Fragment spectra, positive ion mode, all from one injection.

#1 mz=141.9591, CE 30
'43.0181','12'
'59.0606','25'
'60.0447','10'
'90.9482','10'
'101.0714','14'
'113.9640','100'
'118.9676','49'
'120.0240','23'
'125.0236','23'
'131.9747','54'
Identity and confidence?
Reads as inorganic or metal-containing ion. RT 278 s.

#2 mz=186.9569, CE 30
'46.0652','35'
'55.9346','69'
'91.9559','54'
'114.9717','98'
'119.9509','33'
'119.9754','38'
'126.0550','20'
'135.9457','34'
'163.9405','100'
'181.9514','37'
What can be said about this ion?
Reads as inorganic or metal-containing ion. RT 278 s.

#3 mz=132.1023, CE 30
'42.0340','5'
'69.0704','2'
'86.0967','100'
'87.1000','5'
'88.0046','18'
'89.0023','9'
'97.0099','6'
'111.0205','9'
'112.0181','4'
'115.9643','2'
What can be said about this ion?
Likely formula C6H13NO2 ([M+H]+, ion C6H14NO2+). A better scan would help confirm this. RT 278 s.
Fragment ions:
  42.0340 = C2H4N+ (loss of C4H10O2)
  86.0967 = C5H12N+ (loss of CH2O2)
Possible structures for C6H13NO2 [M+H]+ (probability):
  Leucine, CC(C)CC(N)C(=O)O: 0.12
  Isoleucine, CCC(C)C(N)C(=O)O: 0.06
  Norleucine, CCCCC(N)C(=O)O: 0.04
  none of these: 0.78

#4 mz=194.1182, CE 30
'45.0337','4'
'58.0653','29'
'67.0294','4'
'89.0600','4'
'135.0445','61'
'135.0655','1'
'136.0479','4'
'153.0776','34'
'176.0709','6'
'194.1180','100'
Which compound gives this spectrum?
[M]+ of C11H16NO2; best candidate, uncertain: (4-carboxyphenyl)methyl-trimethylazanium, C[N+](C)(C)Cc1ccc(C(=O)O)cc1. RT 278 s.
Fragment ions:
  45.0337 = C2H5O+
  58.0653 = C3H8N+
  135.0445 = C8H7O2+ (loss of C3H9N)
  194.1180 = precursor
Possible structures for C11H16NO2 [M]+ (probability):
  (4-carboxyphenyl)methyl-trimethylazanium, C[N+](C)(C)Cc1ccc(C(=O)O)cc1: 0.52
  (3-carboxyphenyl)methyl-trimethylazanium, C[N+](C)(C)Cc1cccc(C(=O)O)c1: 0.06
  none of these: 0.42

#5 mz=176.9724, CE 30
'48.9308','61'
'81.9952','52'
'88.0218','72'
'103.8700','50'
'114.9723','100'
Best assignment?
Reads as inorganic or metal-containing ion. RT 278 s.

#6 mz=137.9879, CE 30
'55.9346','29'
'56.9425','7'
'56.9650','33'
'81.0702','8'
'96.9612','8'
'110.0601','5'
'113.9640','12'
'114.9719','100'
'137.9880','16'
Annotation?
Reads as inorganic or metal-containing ion. RT 278 s.

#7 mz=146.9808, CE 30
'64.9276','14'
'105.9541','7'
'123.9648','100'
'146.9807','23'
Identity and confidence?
Likely magnesium adduct ion: MgC2H4N2O2Cl+. RT 278 s.

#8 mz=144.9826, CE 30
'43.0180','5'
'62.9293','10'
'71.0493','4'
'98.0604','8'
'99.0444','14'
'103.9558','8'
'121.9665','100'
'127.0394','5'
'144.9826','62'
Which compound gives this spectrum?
Reads as inorganic or metal-containing ion. A better scan would help confirm this. RT 279 s.

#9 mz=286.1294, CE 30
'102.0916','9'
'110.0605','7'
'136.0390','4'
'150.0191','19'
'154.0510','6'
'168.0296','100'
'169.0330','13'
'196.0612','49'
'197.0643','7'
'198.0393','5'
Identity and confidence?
Likely formula C13H19NO6 ([M+H]+, ion C13H20NO6+). RT 280 s.
Fragment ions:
  102.0916 = C5H12NO+
  110.0605 = C6H8NO+
  136.0390 = C7H6NO2+
  150.0191 = C7H4NO3+
  154.0510 = C7H8NO3+
  168.0296 = C7H6NO4+
  196.0612 = C9H10NO4+ (loss of C4H10O2)

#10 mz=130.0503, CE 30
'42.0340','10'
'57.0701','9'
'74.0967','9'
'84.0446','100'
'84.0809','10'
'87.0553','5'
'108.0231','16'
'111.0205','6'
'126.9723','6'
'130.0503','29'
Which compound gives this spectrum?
[M+H]+ of C5H7NO3, probably Pyroglutamic acid, O=C1CCC(C(=O)O)N1. The spectrum may be mixed. RT 280 s.
Fragment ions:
  42.0340 = C2H4N+ (loss of C3H4O3)
  84.0446 = C4H6NO+ (loss of CH2O2)
  130.0503 = precursor
Possible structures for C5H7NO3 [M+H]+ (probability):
  Pyroglutamic acid, O=C1CCC(C(=O)O)N1: 0.71
  none of these: 0.29

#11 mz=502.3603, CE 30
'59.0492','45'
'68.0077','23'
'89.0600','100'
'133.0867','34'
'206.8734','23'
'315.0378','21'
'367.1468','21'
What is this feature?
Likely formula C23H48O10 ([M+NH4]+, ion C23H52NO10+). Likely class: Organooxygen compounds. A better scan would help confirm this. RT 281 s.
Fragment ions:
  59.0492 = C3H7O+
  89.0600 = C4H9O2+
  133.0867 = C6H13O3+
Possible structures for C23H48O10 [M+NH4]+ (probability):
  CCCCOCCOCCOCCOCCOCCOCCOCCOCCOCCOC: 0.18
  none of these: 0.82

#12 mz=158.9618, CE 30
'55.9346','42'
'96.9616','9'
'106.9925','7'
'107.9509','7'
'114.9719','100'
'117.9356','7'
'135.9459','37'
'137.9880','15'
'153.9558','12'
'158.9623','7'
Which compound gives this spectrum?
Reads as inorganic or metal-containing ion. RT 281 s.

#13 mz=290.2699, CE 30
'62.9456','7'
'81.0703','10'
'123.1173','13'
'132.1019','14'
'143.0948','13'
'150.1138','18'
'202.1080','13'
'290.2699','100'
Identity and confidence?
Tentative composition C16H36NO3+. RT 281 s.
Fragment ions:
  81.0703 = C6H9+
  123.1173 = C9H15+
  132.1019 = C6H14NO2+
  150.1138 = C6H16NO3+
  290.2699 = precursor
Possible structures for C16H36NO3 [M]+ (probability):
  decyl-tris(2-hydroxyethyl)azanium, CCCCCCCCCC[N+](CCO)(CCO)CCO: 0.38
  none of these: 0.62

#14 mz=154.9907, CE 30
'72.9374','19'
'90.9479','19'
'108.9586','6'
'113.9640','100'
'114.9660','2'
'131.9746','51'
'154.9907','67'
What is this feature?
Reads as inorganic or metal-containing ion. RT 281 s.

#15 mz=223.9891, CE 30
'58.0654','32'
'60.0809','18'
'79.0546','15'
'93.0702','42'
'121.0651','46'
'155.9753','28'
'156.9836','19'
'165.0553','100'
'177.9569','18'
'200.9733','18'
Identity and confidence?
Formula: undetermined. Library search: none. The spectrum may be mixed. RT 281 s.

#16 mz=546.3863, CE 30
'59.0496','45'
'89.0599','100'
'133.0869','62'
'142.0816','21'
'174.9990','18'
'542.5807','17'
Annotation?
Low-mass fragments fit 89.0599 C4H9O2+, 59.0496 C3H7O+. Formula: undetermined. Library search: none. RT 282 s.

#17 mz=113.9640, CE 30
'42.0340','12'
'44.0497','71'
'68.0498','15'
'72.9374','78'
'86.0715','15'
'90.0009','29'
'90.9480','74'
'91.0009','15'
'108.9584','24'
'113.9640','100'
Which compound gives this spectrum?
Likely iron adduct ion: FeC2H4NO+. RT 282 s.

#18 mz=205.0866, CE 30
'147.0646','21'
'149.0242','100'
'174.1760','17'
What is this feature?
Tentative composition C12H13O3+. RT 282 s.
Fragment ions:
  149.0242 = C8H5O3+ (loss of C4H8)
Possible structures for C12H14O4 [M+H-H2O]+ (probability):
  Monobutyl phthalate, CCCCOC(=O)c1ccccc1C(=O)O: 0.13
  none of these: 0.87

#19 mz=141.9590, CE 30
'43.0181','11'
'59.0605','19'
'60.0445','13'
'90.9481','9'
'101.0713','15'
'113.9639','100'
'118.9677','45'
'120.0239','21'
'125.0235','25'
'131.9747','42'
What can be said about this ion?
Reads as inorganic or metal-containing ion. RT 282 s.

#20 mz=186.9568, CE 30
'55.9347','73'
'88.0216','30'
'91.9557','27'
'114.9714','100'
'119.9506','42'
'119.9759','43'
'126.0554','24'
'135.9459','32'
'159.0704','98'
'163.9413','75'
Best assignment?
Reads as inorganic or metal-containing ion. RT 282 s.

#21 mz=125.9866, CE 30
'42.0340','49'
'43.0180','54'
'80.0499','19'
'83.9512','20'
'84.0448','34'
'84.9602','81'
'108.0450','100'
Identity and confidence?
Reads as inorganic or metal-containing ion. RT 282 s.

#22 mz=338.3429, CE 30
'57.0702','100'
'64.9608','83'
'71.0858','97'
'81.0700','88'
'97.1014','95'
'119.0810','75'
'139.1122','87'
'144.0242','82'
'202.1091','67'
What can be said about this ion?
Tentative composition C22H44NO+. RT 282 s.
Fragment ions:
  57.0702 = C4H9+
  71.0858 = C5H11+
  81.0700 = C6H9+
  97.1014 = C7H13+
  139.1122 = C9H15O+

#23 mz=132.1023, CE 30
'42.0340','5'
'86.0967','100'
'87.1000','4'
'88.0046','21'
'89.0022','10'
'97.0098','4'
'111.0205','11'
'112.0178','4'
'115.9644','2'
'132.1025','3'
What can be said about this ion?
Likely formula C6H13NO2 ([M+H]+, ion C6H14NO2+). A better scan would help confirm this. RT 282 s.
Fragment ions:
  42.0340 = C2H4N+ (loss of C4H10O2)
  86.0967 = C5H12N+ (loss of CH2O2)
  132.1025 = precursor
Possible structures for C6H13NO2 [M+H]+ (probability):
  Leucine, CC(C)CC(N)C(=O)O: 0.12
  Isoleucine, CCC(C)C(N)C(=O)O: 0.06
  Norleucine, CCCCC(N)C(=O)O: 0.04
  none of these: 0.78

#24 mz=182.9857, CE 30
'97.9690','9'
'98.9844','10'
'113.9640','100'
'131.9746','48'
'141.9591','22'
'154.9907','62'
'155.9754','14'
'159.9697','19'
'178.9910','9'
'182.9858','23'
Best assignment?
Reads as inorganic or metal-containing ion. RT 283 s.

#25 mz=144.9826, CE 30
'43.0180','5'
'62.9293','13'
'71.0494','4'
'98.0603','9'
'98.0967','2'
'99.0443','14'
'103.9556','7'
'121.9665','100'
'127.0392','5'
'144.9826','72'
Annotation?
Reads as inorganic or metal-containing ion. A better scan would help confirm this. RT 283 s.

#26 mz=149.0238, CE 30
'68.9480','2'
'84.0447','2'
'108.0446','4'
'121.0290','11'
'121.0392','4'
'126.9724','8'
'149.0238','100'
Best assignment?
Ion formula C8H5O3+; adduct and structure open. May be an in-source fragment. RT 283 s.

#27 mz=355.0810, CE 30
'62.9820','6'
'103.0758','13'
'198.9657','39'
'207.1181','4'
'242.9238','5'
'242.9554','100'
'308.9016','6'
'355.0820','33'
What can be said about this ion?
Low-mass fragments fit 103.0758 C5H11O2+. Formula: undetermined. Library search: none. RT 283 s.

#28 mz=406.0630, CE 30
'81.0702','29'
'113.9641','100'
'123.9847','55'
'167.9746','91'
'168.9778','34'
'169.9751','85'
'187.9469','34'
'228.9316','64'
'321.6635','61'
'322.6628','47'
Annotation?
Reads as inorganic or metal-containing ion. RT 285 s.

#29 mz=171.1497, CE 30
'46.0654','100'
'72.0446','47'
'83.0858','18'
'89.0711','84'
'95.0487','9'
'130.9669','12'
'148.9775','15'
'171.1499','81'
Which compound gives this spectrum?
[M+H]+ of C9H18N2O, probably 3-Cyclohexyl-1,1-dimethylurea, CN(C)C(=O)NC1CCCCC1. Likely class: Organic carbonic acids and derivatives. RT 285 s.
Fragment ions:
  46.0654 = C2H8N+
  72.0446 = C3H6NO+ (loss of C6H13N)
  83.0858 = C6H11+ (*C1CCCCC1)
  89.0711 = C3H9N2O+ (loss of C6H10)
  171.1499 = precursor
Possible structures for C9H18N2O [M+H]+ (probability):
  3-Cyclohexyl-1,1-dimethylurea, CN(C)C(=O)NC1CCCCC1: 0.90
  none of these: 0.10

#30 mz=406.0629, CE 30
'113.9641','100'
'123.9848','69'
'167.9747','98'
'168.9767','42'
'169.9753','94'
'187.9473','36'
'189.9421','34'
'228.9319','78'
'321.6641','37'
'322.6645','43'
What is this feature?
Reads as inorganic or metal-containing ion. RT 285 s.

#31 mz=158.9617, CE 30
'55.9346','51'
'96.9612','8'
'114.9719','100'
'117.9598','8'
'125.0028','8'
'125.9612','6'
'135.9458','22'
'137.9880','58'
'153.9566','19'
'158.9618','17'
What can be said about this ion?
Reads as inorganic or metal-containing ion. RT 286 s.

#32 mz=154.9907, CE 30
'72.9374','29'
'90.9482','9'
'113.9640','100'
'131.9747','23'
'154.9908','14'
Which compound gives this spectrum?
Reads as inorganic or metal-containing ion. RT 286 s.

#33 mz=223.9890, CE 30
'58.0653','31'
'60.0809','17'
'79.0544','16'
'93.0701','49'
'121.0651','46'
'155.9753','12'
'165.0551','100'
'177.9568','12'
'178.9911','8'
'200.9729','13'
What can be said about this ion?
Formula: undetermined. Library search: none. The spectrum may be mixed. RT 286 s.

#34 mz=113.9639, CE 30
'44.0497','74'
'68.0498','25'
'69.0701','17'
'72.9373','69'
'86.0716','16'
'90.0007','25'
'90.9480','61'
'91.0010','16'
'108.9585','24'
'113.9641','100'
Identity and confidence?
Likely iron adduct ion: FeC2H4NO+. RT 286 s.

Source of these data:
Mass spectrometer: Thermo Orbitrap Exploris 120
Sample: strain: isolate FR1; method: positive ion mode; material: sterilized milk culture; group: thermophile; treatment: thermophilic isolate inoculated, 55 C for 48 hours; chromatography: Reversed phase; ACQUITY UPLC HSS T3 (150 x 2.1mm,1.8um)
Project: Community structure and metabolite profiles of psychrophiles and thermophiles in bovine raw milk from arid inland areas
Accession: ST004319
